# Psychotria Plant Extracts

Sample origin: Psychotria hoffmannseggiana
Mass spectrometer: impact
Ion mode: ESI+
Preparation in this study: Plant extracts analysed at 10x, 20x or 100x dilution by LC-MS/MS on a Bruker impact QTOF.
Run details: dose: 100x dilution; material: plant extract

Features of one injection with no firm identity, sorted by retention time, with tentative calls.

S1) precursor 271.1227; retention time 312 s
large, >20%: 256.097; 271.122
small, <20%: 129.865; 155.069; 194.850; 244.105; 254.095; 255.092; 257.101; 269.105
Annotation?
Composition C19H15N2+; not identified further. This scan alone may not settle the call.

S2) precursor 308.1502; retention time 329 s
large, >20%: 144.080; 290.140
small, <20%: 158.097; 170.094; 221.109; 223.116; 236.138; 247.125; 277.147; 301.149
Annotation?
Ion formula probably C16H22NO5+.

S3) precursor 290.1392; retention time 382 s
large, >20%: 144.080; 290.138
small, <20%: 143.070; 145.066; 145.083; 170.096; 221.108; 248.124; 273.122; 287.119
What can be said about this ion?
Ion formula probably C16H20NO4+. (p = 0.61).
Assigned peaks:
- m/z 143.070 C7H11O3+
- m/z 145.066 C10H9O+
- m/z 170.096 C12H12N+
- m/z 290.138 precursor

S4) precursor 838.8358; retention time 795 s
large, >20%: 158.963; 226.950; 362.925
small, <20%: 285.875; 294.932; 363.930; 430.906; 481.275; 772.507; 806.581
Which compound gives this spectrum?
Reads as salt cluster ion (C9H8O17F12P2Na7+). This scan alone may not settle the call. (p = 0.70)

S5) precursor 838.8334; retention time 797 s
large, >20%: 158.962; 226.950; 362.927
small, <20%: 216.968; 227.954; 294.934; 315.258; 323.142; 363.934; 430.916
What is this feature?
Reads as salt cluster ion (C9H8O17F12P2Na7+). This scan alone may not settle the call. (p = 0.72)

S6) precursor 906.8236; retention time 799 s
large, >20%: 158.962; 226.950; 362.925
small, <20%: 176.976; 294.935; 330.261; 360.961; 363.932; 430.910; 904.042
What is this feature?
Reads as salt cluster ion (C13H13O26Na14+). This scan alone may not settle the call. (p = 0.86)

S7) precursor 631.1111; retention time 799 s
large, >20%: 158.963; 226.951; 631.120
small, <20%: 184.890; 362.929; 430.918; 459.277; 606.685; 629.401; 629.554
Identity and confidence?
Reads as inorganic or metal-containing ion. (p = 0.65)
